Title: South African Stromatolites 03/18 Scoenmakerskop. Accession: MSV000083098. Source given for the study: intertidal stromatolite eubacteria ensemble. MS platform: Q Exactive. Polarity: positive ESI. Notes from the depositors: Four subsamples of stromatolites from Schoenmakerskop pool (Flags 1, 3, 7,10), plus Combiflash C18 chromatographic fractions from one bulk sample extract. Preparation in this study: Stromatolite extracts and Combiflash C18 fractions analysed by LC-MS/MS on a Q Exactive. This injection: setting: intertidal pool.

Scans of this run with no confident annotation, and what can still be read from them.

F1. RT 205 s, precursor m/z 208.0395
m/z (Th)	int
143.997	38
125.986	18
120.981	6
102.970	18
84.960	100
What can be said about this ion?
Probably not a sample metabolite as such: calcium adduct ion, CaC7H10N3O2+. (p = 0.80)

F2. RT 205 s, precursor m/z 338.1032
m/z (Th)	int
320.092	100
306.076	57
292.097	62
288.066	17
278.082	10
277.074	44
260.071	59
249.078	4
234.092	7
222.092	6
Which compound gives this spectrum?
Ion C19H16NO5+, likely [M+H]+ of C19H15NO5; structure open. (p = 0.86).
Candidates for C19H15NO5 [M+H]+, with the chance of each: 0.10 COC(=O)C(=Cc1ccc(O)cc1)c1[nH]c2ccccc2c1C(=O)O; 0.90 other
Peaks: 320.092: C19H14NO4+ (H2O lost); 306.076: C18H12NO4+ (CH4O lost); 292.097: C18H14NO3+ (CH2O2 lost); 288.066: C18H10NO3+ (CH6O2 lost); 278.082: C17H12NO3+ (C2H4O2 lost); 277.074: C17H11NO3+•; 260.071: C17H10NO2+ (C2H6O3 lost); 234.092: C16H12NO+; 222.092: C15H12NO+

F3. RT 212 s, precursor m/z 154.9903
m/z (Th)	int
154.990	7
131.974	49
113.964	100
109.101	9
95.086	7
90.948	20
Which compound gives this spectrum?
Probably not a sample metabolite as such: iron adduct ion, FeC4H7N2O+. (p = 0.92)

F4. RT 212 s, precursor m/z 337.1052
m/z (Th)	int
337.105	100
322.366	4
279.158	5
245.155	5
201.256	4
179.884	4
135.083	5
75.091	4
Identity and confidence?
Best ion formula, uncertain: C16H13N6O3+. This scan alone may not settle the call.

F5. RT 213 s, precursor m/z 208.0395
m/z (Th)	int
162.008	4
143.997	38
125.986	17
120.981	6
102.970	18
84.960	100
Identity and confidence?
Probably not a sample metabolite as such: calcium adduct ion, CaC7H10N3O2+. (p = 0.80)

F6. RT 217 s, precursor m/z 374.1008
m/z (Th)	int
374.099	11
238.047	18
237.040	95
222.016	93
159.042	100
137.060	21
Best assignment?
Best ion formula, uncertain: C20H17NNaO5+. (p = 0.67).
Peaks: 374.099: C20H17NNaO5+ precursor; 238.047: C12H9NNaO3+; 237.040: C12H8NNaO3+•; 159.042: C8H8NaO2+; 137.060: C8H9O2+

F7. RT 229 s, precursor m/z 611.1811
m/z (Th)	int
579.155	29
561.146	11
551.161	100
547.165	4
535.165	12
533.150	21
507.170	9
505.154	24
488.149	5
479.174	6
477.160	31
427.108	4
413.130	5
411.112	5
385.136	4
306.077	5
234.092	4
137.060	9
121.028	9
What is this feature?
Mass differences fit CH4O to 579.155, C2H4O2 to 551.161.

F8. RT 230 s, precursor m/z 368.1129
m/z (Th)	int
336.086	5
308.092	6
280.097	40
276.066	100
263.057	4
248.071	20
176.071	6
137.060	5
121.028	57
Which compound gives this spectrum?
Formula candidates: C20H18NO6+, score 0.87. Top candidate: [M+H]+ of C20H17NO6. Under C20H18NO6+: fragments: 336.086 C19H14NO5+, 308.092 C18H14NO4+, 280.097 C17H14NO3+, 276.066 C17H10NO3+, 248.071 C16H10NO2+, 176.071 C10H10NO2+, 137.060 C8H9O2+, 121.028 C7H5O2+.

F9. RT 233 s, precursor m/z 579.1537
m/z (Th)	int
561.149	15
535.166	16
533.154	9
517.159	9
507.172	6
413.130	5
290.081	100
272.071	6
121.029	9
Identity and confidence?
Best ion formula, uncertain: C36H23N2O6+. This scan alone may not settle the call. (p = 0.85).
Peaks: 535.166: C35H23N2O4+ (CO2 lost); 507.172: C34H23N2O3+ (C2O3 lost); 413.130: C28H17N2O2+; 290.081: C18H12NO3+; 272.071: C18H10NO2+; 121.029: C7H5O2+

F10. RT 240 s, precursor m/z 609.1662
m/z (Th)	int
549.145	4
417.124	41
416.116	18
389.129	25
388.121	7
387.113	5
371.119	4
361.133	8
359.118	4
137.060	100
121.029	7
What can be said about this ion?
Formula candidates: C37H25N2O7+, score 0.21.

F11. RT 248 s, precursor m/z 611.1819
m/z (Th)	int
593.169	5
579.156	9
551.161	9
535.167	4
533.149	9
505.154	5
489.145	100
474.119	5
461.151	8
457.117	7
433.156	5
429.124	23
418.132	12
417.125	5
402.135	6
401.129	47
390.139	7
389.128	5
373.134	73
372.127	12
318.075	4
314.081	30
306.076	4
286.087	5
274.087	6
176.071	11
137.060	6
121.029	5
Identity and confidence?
Formula candidates: C29H31N4O9S+, score 0.21.

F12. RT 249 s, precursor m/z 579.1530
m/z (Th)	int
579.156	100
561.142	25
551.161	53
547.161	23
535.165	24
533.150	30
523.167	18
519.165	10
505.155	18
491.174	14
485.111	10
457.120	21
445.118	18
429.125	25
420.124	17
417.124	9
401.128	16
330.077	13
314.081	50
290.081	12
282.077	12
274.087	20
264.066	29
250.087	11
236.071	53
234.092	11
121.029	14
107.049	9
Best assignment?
Ion C36H23N2O6+, likely [M+H]+ of C36H22N2O6; structure open. (p = 0.90).
Peaks: 579.156: C36H23N2O6+ precursor; 551.161: C35H23N2O5+ (CO lost); 535.165: C35H23N2O4+ (CO2 lost); 533.150: C35H21N2O4+ (CH2O2 lost); 523.167: C34H23N2O4+ (C2O2 lost); 505.155: C34H21N2O3+ (C2H2O3 lost); 491.174: C34H23N2O2+ (C2O4 lost); 457.120: C29H17N2O4+; 445.118: C28H17N2O4+; 429.125: C28H17N2O3+; 420.124: C27H18NO4+; 417.124: C27H17N2O3+; 401.128: C27H17N2O2+; 330.077: C20H12NO4+; 314.081: C20H12NO3+; 290.081: C18H12NO3+; 282.077: C16H12NO4+; 274.087: C18H12NO2+; 264.066: C16H10NO3+; 250.087: C16H12NO2+; 236.071: C15H10NO2+; 234.092: C16H12NO+; 121.029: C7H5O2+; 107.049: C7H7O+

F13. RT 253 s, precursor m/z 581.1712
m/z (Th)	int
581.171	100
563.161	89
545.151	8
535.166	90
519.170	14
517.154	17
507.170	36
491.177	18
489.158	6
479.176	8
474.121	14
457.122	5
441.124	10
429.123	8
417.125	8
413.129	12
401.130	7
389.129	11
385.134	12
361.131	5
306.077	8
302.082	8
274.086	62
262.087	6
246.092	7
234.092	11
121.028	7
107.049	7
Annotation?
Ion C36H25N2O6+, likely [M+H]+ of C36H24N2O6; structure open. (p = 0.89).
Peaks: 581.171: C36H25N2O6+ precursor; 563.161: C36H23N2O5+ (H2O lost); 545.151: C36H21N2O4+ (2 H2O lost); 535.166: C35H23N2O4+ (CH2O2 lost); 519.170: C35H23N2O3+ (CH2O3 lost); 517.154: C35H21N2O3+ (CH2O2 + H2O lost); 507.170: C34H23N2O3+ (C2H2O3 lost); 491.177: C34H23N2O2+ (C2H2O4 lost); 479.176: C33H23N2O2+; 474.121: C29H18N2O5+•; 441.124: C29H17N2O3+; 429.123: C28H17N2O3+; 417.125: C27H17N2O3+; 413.129: C28H17N2O2+; 401.130: C27H17N2O2+; 389.129: C26H17N2O2+; 385.134: C27H17N2O+; 306.077: C18H12NO4+; 302.082: C19H12NO3+; 274.086: C18H12NO2+; 262.087: C17H12NO2+; 246.092: C17H12NO+; 234.092: C16H12NO+; 121.028: C7H5O2+; 107.049: C7H7O+

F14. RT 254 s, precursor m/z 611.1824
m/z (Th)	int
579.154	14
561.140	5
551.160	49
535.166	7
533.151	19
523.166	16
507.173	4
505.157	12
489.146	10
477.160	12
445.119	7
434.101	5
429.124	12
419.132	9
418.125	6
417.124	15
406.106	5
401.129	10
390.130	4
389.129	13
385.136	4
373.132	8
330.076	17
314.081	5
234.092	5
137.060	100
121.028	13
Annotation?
Best ion formula, uncertain: C24H35O18+. (p = 0.51).
Peaks: 551.160: C22H31O16+ (C2H4O2 lost); 535.166: C22H31O15+ (C2H4O3 lost); 533.151: C22H29O15+ (C2H6O3 lost); 523.166: C21H31O15+ (C3H4O3 lost); 507.173: C21H31O14+; 505.157: C21H29O14+; 489.146: C17H29O16+; 477.160: C20H29O13+; 445.119: C15H25O15+; 429.124: C15H25O14+; 417.124: C14H25O14+; 401.129: C14H25O13+; 389.129: C13H25O13+; 385.136: C14H25O12+; 137.060: C8H9O2+; 121.028: C7H5O2+

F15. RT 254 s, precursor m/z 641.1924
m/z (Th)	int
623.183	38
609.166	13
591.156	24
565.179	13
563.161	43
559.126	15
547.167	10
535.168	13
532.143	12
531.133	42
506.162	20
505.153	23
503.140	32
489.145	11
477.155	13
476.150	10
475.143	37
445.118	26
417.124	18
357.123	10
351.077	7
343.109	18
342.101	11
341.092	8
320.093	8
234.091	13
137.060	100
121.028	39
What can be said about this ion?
Mass differences fit H2O to 623.183, CH4O to 609.166. Formula candidates: C38H29N2O8+, score 0.75; C30H33N4O10S+, score 0.21. Top candidate: [M+H]+ of C38H28N2O8. Under C38H29N2O8+: main product ions: 623.183 C38H27N2O7+, 609.166 C37H25N2O7+, 591.156 C37H23N2O6+, 563.161 C36H23N2O5+, 547.167 C36H23N2O4+, 531.133 C35H19N2O4+, 506.162 C31H24NO6+, 503.140 C34H19N2O3+, 489.145 C30H21N2O5+, 476.150 C30H22NO5+, 445.118 C28H17N2O4+, 417.124 C27H17N2O3+, 357.123 C22H17N2O3+, 343.109 C21H15N2O3+, 341.092 C21H13N2O3+, 320.093 C19H14NO4+, 234.091 C16H12NO+, 137.060 C8H9O2+, 121.028 C7H5O2+.

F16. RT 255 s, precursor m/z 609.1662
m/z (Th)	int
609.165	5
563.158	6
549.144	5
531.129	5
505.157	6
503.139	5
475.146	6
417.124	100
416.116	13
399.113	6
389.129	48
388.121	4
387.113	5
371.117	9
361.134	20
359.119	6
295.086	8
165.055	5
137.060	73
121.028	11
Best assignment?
Formula candidates: C37H25N2O7+, score 0.50; C29H29N4O9S+, score 0.16. Top candidate: [M+H]+ of C37H24N2O7. Under C37H25N2O7+: peaks explained: 549.144 C35H21N2O5+, 505.157 C34H21N2O3+, 503.139 C34H19N2O3+, 475.146 C33H19N2O2+, 417.124 C27H17N2O3+, 399.113 C27H15N2O2+, 389.129 C26H17N2O2+, 387.113 C26H15N2O2+, 371.117 C26H15N2O+, 361.134 C25H17N2O+, 359.119 C25H15N2O+, 295.086 C20H11N2O+, 165.055 C9H9O3+, 137.060 C8H9O2+, 121.028 C7H5O2+.

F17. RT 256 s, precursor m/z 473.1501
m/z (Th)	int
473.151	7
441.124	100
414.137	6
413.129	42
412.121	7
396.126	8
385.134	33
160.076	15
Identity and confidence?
Mass differences fit CH4O to 441.124, C2H4O2 to 413.129. Formula candidates: C30H21N2O4+, score 0.44.

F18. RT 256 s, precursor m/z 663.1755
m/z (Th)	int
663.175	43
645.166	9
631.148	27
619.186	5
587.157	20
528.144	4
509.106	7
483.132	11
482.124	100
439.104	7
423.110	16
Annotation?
Best ion formula, uncertain: C38H28N2NaO8+. Another ion of the same compound would help confirm this. (p = 0.79).
Peaks: 663.175: C38H28N2NaO8+ precursor; 645.166: C38H26N2NaO7+ (H2O lost); 631.148: C37H24N2NaO7+ (CH4O lost); 619.186: C37H28N2NaO6+ (CO2 lost); 587.157: C36H24N2NaO5+ (C2H4O3 lost); 483.132: C29H20N2NaO4+; 482.124: C28H20NO7+; 439.104: C27H16N2NaO3+; 423.110: C27H16N2NaO2+

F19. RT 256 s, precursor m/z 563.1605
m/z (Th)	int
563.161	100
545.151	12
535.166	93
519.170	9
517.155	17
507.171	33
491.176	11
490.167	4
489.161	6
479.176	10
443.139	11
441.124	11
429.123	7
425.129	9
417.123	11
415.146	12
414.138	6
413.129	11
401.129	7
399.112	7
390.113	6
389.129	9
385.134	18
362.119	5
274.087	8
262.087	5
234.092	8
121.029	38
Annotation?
Best ion formula, uncertain: C36H23N2O5+. (p = 0.62).
Peaks: 563.161: C36H23N2O5+ precursor; 545.151: C36H21N2O4+ (H2O lost); 535.166: C35H23N2O4+ (CO lost); 519.170: C35H23N2O3+ (CO2 lost); 517.155: C35H21N2O3+ (CH2O2 lost); 507.171: C34H23N2O3+ (C2O2 lost); 491.176: C34H23N2O2+ (C2O3 lost); 489.161: C34H21N2O2+ (C2H2O3 lost); 479.176: C33H23N2O2+ (C3O3 lost); 443.139: C29H19N2O3+; 441.124: C29H17N2O3+; 429.123: C28H17N2O3+; 425.129: C29H17N2O2+; 417.123: C27H17N2O3+; 415.146: C28H19N2O2+; 413.129: C28H17N2O2+; 401.129: C27H17N2O2+; 399.112: C27H15N2O2+; 390.113: C26H16NO3+; 389.129: C26H17N2O2+; 385.134: C27H17N2O+; 362.119: C25H16NO2+; 274.087: C18H12NO2+; 262.087: C17H12NO2+; 234.092: C16H12NO+; 121.029: C7H5O2+
